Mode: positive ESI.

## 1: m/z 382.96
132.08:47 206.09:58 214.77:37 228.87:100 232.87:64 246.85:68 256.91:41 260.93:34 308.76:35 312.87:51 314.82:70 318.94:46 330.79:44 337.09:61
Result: Reads as inorganic or metal-containing ion. RT = 4.7 min

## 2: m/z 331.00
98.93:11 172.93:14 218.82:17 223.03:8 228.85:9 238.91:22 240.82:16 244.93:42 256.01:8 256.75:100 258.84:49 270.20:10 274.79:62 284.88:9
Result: Reads as inorganic or metal-containing ion. RT = 4.7 min

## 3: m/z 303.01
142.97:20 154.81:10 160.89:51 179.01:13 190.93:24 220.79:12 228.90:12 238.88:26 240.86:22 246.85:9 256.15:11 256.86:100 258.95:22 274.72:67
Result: Reads as inorganic or metal-containing ion. RT = 4.9 min

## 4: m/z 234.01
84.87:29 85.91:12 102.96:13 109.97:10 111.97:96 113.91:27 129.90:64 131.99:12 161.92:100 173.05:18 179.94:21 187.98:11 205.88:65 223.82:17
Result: Reads as inorganic or metal-containing ion. RT = 4.7 min

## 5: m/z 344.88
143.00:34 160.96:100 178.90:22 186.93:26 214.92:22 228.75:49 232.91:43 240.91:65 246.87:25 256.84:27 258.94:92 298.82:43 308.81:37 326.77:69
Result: Reads as inorganic or metal-containing ion. RT = 5.0 min

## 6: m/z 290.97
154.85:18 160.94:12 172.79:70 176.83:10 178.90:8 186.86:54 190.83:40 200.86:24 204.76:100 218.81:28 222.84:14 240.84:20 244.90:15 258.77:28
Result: Reads as inorganic or metal-containing ion. RT = 4.6 min

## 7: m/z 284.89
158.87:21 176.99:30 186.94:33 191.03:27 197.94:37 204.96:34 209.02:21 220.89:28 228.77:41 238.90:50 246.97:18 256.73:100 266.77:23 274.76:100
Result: Reads as inorganic or metal-containing ion. RT = 4.7 min

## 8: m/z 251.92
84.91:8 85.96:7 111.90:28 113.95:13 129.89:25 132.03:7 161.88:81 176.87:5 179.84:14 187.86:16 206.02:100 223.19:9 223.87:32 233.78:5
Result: Reads as inorganic or metal-containing ion. RT = 4.8 min

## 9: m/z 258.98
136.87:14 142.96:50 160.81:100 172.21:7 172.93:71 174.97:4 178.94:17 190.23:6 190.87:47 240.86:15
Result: Reads as inorganic or metal-containing ion. RT = 4.8 min

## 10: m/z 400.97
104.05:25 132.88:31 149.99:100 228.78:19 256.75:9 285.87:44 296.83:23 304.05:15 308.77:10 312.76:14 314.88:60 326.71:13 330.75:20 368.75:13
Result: Reads as inorganic or metal-containing ion. RT = 4.7 min

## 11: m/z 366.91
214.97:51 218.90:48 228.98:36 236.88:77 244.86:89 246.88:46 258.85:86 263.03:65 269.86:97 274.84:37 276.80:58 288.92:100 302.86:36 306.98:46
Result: Reads as inorganic or metal-containing ion. RT = 4.7 min

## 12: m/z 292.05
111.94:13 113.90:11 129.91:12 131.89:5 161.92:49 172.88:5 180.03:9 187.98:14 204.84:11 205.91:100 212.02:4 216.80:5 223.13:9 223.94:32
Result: Reads as inorganic or metal-containing ion. RT = 4.8 min

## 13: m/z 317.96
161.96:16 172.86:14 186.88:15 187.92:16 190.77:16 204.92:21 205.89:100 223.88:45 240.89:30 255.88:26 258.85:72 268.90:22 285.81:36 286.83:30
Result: Reads as inorganic or metal-containing ion. RT = 4.7 min

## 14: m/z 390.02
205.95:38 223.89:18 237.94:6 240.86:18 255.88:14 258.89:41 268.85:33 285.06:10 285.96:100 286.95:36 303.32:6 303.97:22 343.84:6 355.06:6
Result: Reads as inorganic or metal-containing ion. RT = 4.8 min

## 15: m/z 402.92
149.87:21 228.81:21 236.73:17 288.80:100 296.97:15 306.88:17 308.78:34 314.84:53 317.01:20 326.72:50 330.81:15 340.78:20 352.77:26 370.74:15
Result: Reads as inorganic or metal-containing ion. RT = 4.8 min

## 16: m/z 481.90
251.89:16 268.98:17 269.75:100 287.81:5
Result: Reads as inorganic or metal-containing ion. RT = 4.6 min

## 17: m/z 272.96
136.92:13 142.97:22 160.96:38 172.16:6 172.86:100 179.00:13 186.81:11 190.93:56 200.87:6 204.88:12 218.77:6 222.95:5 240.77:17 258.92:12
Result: Reads as inorganic or metal-containing ion. RT = 4.7 min

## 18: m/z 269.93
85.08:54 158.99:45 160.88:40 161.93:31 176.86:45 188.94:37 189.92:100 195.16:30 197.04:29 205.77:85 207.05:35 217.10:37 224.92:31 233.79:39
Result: Reads as inorganic or metal-containing ion. RT = 4.9 min

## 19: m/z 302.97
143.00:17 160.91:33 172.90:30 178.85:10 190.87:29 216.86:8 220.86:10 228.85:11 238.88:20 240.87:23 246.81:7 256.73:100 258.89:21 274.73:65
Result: Reads as inorganic or metal-containing ion. RT = 4.8 min

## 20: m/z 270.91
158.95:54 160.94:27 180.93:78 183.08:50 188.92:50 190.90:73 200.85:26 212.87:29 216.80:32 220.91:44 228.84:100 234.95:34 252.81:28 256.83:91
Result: Reads as inorganic or metal-containing ion. RT = 5.0 min

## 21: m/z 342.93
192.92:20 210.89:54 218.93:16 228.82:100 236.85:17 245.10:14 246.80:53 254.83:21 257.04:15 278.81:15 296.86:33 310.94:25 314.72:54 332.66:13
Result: Reads as inorganic or metal-containing ion. RT = 4.6 min

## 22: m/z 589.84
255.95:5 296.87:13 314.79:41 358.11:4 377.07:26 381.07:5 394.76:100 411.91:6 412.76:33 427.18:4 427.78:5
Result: Reads as inorganic or metal-containing ion. RT = 4.7 min

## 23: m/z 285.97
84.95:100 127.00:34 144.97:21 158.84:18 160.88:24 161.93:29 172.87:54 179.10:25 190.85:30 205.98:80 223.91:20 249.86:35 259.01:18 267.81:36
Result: Reads as inorganic or metal-containing ion. RT = 4.9 min

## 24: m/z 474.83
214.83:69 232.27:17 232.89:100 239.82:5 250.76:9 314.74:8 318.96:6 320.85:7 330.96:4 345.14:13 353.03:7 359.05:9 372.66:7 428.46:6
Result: Reads as inorganic or metal-containing ion. RT = 5.1 min

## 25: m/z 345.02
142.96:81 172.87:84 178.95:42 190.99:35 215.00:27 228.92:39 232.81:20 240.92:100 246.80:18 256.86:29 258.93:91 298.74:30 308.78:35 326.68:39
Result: Reads as inorganic or metal-containing ion. RT = 4.9 min

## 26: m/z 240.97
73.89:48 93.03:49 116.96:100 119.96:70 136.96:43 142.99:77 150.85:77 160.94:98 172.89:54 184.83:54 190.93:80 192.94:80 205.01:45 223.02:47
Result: Reads as inorganic or metal-containing ion. RT = 4.8 min

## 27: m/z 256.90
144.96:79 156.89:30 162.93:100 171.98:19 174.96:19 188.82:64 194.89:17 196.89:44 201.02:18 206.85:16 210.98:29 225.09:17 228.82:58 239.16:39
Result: Reads as inorganic or metal-containing ion. RT = 5.0 min

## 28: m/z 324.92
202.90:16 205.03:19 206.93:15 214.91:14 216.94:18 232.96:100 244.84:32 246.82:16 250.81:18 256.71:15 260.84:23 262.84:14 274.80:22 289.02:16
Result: Reads as inorganic or metal-containing ion. RT = 5.0 min

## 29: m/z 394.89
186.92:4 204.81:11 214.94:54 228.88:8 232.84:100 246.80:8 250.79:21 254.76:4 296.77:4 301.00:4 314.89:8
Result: Reads as inorganic or metal-containing ion. RT = 4.7 min

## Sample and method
Source given for the study: grassland soil
Mass spectrometer: Orbitrap Fusion
Study design: Water extract of grassland soil from a prairie biological station was analysed by LC-MS as a tutorial dataset.
Preparation in this study: Soil extracted with water; analysed by LC-MS on an Orbitrap Fusion.
Extract: water
Material: soil
Method: Orbitrap Fusion
Setting: prairie grassland
Dataset: Konza Prairie soil LCMS analysis
